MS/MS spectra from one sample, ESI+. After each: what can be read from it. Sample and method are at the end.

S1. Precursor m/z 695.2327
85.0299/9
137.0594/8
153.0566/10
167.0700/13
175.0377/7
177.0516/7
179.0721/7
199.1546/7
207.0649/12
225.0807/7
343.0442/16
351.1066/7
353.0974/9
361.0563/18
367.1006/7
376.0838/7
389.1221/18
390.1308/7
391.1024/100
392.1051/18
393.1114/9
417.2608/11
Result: Ion formula probably C34H40NaO14+. Estimated probability 0.63. It comes off at 3.7 min.
Peak formulas, by exact mass: 391.1024 C19H19O9+; 389.1221 C18H22NaO8+; 367.1006 C15H20NaO9+; 361.0563 C17H13O9+; 343.0442 C17H11O8+; 207.0649 C11H11O4+; 177.0516 C8H10NaO3+; 175.0377 C8H8NaO3+; 167.0700 C9H11O3+; 137.0594 C8H9O2+

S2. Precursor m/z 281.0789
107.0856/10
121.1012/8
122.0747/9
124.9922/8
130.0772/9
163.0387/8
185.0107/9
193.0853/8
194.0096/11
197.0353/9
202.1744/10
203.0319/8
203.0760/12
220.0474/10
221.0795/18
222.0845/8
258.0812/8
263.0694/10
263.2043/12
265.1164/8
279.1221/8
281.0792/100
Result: Ion formula probably C15H14NaO4+. It comes off at 3.6 min.

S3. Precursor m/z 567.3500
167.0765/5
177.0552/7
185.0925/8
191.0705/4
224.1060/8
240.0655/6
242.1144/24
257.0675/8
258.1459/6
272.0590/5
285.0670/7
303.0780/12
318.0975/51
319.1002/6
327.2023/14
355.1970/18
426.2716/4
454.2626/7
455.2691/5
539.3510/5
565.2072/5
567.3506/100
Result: C27H47N6O7+; most likely C27H46N6O7 as [M+H]+. No structure assigned. Estimated probability 0.77. It comes off at 3.8 min.
Chance of each structure for C27H46N6O7 [M+H]+: Cyclo(glycylleucylvalylleucylprolylseryl), CC(C)CC1N=C(O)C(C(C)C)N=C(O)C(CC(C)C)N=C(O)CN=C(O)C(CO)N=C(O)C2CCCN2C1=O, p=20%; none of these, p=80%
Peak formulas, by exact mass: 567.3506 precursor; 426.2716 C20H36N5O5+; 355.1970 C16H27N4O5+; 327.2023 C15H27N4O4+; 258.1459 C11H20N3O4+; 257.0675 C12H9N4O3+; 242.1144 C10H16N3O4+; 240.0655 C14H10NO3+; 224.1060 C13H12N4+•; 191.0705 C11H11O3+; 185.0925 C8H13N2O3+; 177.0552 C10H9O3+

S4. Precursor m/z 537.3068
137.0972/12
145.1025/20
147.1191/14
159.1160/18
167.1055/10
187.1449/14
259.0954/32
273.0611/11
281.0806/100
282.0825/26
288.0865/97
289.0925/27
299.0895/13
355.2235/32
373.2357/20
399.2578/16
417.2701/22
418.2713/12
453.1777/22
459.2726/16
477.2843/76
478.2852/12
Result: Precursor loses C2H4O2 to 477.2843. It comes off at 3.8 min.

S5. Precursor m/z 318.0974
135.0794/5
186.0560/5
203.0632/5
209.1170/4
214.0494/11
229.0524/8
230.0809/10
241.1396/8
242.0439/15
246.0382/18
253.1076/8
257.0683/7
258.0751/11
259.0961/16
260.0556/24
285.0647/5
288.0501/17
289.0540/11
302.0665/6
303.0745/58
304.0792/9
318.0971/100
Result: C16H16NO6+; most likely C16H15NO6 as [M+H]+. No structure assigned. Class: Quinolines and derivatives. Estimated probability 0.76. It comes off at 3.7 min.
Peak formulas, by exact mass: 318.0971 precursor; 303.0745 C15H13NO6+•; 302.0665 C15H12NO6+ (loss of CH4); 288.0501 C14H10NO6+ (loss of C2H6); 260.0556 C13H10NO5+ (loss of C3H6O); 259.0961 C15H15O4+ (loss of CHNO2); 257.0683 C14H11NO4+•; 230.0809 C13H12NO3+ (loss of C3H4O3); 214.0494 C12H8NO3+; 186.0560 C11H8NO2+

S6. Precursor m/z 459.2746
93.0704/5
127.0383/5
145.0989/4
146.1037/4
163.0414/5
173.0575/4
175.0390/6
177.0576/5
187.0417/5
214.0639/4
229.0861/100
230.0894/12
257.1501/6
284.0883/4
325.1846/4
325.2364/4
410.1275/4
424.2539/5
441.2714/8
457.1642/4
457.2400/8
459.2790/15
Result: Ion formula probably C27H39O6+. Estimated probability 0.84. It comes off at 3.8 min.
Peak formulas, by exact mass: 459.2790 precursor; 229.0861 C14H13O3+; 175.0390 C10H7O3+; 127.0383 C6H7O3+; 93.0704 C7H9+

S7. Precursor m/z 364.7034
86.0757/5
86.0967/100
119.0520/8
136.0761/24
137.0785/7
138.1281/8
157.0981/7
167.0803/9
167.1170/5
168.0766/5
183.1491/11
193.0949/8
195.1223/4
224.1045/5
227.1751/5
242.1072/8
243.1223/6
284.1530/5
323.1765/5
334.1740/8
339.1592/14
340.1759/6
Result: By mass alone: 138.1281 C9H16N+, 136.0761 C8H10NO+, 86.0967 C5H12N+. Possible markers: 136.0761 (tyrosine immonium), 86.0967 (leucine or isoleucine immonium). It comes off at 3.9 min.

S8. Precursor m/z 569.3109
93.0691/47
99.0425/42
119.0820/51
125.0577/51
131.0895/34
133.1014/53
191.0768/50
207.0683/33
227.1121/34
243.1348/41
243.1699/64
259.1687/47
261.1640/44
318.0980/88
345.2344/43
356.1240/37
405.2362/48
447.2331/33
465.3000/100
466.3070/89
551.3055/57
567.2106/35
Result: By mass alone: 133.1014 C10H13+, 119.0820 C4H11N2O2+. It comes off at 4.0 min.

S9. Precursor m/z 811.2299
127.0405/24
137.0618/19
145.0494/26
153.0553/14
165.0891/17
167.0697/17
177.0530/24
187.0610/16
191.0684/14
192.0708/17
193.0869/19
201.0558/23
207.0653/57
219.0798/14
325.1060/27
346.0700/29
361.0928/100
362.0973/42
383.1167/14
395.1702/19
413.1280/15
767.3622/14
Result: Ion formula probably C36H43O21+. It comes off at 3.9 min.

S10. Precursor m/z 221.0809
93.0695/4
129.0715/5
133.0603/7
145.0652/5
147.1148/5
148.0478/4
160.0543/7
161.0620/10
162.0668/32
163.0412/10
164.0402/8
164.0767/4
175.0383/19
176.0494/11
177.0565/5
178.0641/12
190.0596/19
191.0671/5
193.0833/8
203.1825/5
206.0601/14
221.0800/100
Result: Ion formula C12H13O4+; adduct and structure open. It comes off at 3.6 min.

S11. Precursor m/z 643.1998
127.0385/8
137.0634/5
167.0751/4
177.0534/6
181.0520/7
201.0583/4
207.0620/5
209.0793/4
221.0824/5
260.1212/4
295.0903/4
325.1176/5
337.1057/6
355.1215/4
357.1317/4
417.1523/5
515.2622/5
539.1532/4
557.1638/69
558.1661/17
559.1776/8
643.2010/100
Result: [M+Na]+ of C30H36O14; a weak lead is COc1cc(C2Oc3c(OC)cc(C=CC(=O)OCC4OC(OC(C)(C)C(=O)O)C(O)C(O)C4O)cc3C2CO)ccc1O or something close to it. Estimated probability 0.52. It comes off at 3.5 min.
Chance of each structure for C30H36O14 [M+Na]+: COc1cc(C2Oc3c(OC)cc(C=CC(=O)OCC4OC(OC(C)(C)C(=O)O)C(O)C(O)C4O)cc3C2CO)ccc1O, p=52%; none of these, p=48%
Peak formulas, by exact mass: 643.2010 precursor; 559.1776 C26H32NaO12+ (loss of C4H4O2); 557.1638 C26H30NaO12+ (loss of C4H6O2); 539.1532 C26H28NaO11+; 417.1523 C20H26NaO8+; 357.1317 C18H22NaO6+; 355.1215 C11H24NaO11+; 337.1057 C18H18NaO5+; 209.0793 C9H14NaO4+; 207.0620 C9H12NaO4+; 177.0534 C8H10NaO3+; 127.0385 C6H7O3+

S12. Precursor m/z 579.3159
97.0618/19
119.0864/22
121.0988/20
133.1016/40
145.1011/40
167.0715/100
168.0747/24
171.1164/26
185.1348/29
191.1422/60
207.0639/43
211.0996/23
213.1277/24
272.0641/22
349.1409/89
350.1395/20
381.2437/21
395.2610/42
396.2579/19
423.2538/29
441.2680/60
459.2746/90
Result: By mass alone: 145.1011 C11H13+, 133.1016 C10H13+. It comes off at 3.8 min.

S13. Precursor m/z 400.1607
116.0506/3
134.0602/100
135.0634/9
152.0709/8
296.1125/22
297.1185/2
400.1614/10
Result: Ion formula probably C18H26NO9+. Estimated probability 0.58. It comes off at 3.7 min.
Chance of each structure for C18H25NO9 [M+H]+: CNc1ccccc1C(=O)OCC1OC(OC(C)(C)C(=O)O)C(O)C(O)C1O (in silico), p=11%; none of these, p=89%
Peak formulas, by exact mass: 400.1614 precursor; 296.1125 C14H18NO6+; 152.0709 C8H10NO2+; 134.0602 C8H8NO+

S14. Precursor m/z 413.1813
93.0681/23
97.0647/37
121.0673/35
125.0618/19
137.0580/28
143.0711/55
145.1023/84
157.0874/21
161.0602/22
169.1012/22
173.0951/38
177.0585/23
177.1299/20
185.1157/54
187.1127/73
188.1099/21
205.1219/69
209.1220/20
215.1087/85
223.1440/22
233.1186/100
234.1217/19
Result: Ion formula probably C20H29O9+. It comes off at 3.8 min.

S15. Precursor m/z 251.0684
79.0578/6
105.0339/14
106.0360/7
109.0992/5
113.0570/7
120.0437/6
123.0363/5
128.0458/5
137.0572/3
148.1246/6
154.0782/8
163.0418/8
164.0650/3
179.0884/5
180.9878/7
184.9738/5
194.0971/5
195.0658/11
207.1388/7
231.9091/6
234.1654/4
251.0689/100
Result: Ion formula probably C14H12NaO3+. May be an in-source fragment. It comes off at 3.6 min.

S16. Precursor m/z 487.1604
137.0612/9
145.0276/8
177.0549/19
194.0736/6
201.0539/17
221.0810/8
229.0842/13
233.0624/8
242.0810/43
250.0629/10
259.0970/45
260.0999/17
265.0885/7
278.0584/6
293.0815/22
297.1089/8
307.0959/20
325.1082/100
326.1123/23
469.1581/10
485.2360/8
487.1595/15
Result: Ion formula C25H27O10+; adduct and structure open. A better scan would help confirm this. Estimated probability 0.93. It comes off at 3.5 min.
Peak formulas, by exact mass: 487.1595 precursor; 325.1082 C19H17O5+; 307.0959 C19H15O4+; 293.0815 C18H13O4+; 259.0970 C15H15O4+; 221.0810 C12H13O4+; 201.0539 C12H9O3+; 177.0549 C10H9O3+; 145.0276 C9H5O2+

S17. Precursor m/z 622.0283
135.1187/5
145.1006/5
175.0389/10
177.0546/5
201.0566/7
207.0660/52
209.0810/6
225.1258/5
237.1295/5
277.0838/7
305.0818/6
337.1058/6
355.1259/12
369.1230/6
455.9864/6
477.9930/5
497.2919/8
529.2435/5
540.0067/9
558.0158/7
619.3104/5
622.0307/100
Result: Not annotated. It comes off at 3.7 min.

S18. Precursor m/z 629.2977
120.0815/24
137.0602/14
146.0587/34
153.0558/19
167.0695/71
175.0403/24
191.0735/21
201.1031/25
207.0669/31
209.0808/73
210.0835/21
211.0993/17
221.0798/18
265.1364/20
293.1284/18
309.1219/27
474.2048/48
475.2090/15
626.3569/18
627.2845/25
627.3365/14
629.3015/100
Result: By mass alone: 137.0602 C8H9O2+. It comes off at 3.7 min.

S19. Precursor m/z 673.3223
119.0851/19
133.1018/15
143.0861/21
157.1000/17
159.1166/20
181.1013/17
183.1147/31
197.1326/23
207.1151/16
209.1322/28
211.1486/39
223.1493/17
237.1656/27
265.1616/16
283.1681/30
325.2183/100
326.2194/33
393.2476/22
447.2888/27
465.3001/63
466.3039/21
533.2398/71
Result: By mass alone: 159.1166 C12H15+, 143.0861 C11H11+, 133.1018 C10H13+. It comes off at 3.9 min.

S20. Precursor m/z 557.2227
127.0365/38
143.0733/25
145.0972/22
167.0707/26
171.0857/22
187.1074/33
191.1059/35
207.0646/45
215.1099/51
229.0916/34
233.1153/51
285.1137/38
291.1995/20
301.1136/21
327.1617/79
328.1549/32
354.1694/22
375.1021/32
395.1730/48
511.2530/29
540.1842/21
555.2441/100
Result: Ion formula probably C26H37O13+. A better scan would help confirm this. It comes off at 3.9 min.

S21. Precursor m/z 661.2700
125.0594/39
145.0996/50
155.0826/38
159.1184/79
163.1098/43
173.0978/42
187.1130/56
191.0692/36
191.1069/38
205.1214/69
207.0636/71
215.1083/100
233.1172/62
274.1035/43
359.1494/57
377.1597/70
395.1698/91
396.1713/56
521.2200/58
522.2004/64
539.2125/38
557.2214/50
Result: Ion formula C30H45O16+; adduct and structure open. A better scan would help confirm this. It comes off at 3.9 min.

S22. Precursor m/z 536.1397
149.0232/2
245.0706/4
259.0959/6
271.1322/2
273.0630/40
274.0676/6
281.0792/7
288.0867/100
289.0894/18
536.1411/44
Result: Ion formula probably C24H26NO13+. Estimated probability 0.82. It comes off at 3.6 min.
Peak formulas, by exact mass: 536.1411 precursor; 288.0867 C15H14NO5+; 273.0630 C14H11NO5+•; 259.0959 C15H15O4+

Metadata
Species: Citrus sinensis
MS platform: maXis 4G
Preparation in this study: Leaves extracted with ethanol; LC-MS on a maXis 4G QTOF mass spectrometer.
Extract: ethanol
Method: maXis 4G LC-MS
Material: leaf
Title: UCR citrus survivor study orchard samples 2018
